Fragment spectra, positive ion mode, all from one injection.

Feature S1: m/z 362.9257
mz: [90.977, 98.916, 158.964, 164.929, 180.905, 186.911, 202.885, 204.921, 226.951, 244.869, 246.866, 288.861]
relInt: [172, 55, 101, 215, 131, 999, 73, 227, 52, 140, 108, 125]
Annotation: Reads as inorganic or metal-containing ion. RT 13 s.

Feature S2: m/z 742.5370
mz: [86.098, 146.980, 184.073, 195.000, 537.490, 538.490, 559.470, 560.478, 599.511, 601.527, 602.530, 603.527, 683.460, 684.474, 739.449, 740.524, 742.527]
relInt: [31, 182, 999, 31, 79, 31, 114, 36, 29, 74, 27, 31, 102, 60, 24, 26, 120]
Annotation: Ion formula probably C39H78NNaO8P+. Class: Glycerophospholipids. RT 521 s.
Peak formulas, by exact mass: 601.527: C36H74O4P+ | 683.460: C36H69NaO8P+ loss of C3H9N

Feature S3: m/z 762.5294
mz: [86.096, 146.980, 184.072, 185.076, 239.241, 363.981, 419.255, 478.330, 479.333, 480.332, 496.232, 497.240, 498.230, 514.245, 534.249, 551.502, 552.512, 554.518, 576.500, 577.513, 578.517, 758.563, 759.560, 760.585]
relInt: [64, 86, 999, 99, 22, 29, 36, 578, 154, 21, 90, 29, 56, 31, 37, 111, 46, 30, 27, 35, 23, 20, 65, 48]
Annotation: Ion C40H77NO10P+, likely [M+H]+ of C40H76NO10P; structure open. RT 547 s.
Peak formulas, by exact mass: 86.096: C5H12N+ | 184.072: C5H15NO4P+ | 478.330: C24H49NO6P+ | 496.232: C21H39NO10P+ | 551.502: C35H67O4+ | 552.512: C38H66NO+

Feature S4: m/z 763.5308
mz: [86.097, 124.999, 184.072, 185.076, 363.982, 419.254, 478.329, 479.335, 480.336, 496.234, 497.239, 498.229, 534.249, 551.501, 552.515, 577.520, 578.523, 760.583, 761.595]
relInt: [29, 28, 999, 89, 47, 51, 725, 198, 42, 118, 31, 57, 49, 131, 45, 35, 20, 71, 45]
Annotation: Likely the lipid PS 34:1 (C40H76NO10P, [M+H]+). What was isolated is the M+1 isotope of that ion. RT 549 s.

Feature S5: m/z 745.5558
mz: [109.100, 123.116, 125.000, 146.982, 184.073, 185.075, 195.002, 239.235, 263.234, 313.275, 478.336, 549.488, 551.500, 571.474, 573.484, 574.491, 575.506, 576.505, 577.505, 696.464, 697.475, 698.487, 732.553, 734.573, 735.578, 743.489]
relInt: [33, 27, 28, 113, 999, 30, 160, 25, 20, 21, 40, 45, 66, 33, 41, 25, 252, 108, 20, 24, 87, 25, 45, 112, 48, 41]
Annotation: Ion formula probably C41H79NO8P+. RT 582 s.

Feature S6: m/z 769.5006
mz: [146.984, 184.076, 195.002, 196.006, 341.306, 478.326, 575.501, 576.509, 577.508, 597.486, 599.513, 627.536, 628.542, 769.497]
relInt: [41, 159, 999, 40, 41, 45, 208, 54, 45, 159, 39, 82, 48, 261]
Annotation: Ion C40H75NaO10P+, likely [M+Na]+ of C40H75O10P; structure open. Class: Glycerophospholipids. RT 594 s.
Peak formulas, by exact mass: 146.984: C4H4O4P+ | 195.002: C3H9NaO6P+ | 341.306: C21H41O3+ | 769.497: precursor

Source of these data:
Source: Mus musculus
Mass spectrometer: maXis
Study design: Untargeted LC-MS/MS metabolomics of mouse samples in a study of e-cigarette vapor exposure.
Run details: extract: methanol; method: C18 reversed-phase UHPLC, positive mode, maXis Impact
Title: SEED - - E-cig
Keywords: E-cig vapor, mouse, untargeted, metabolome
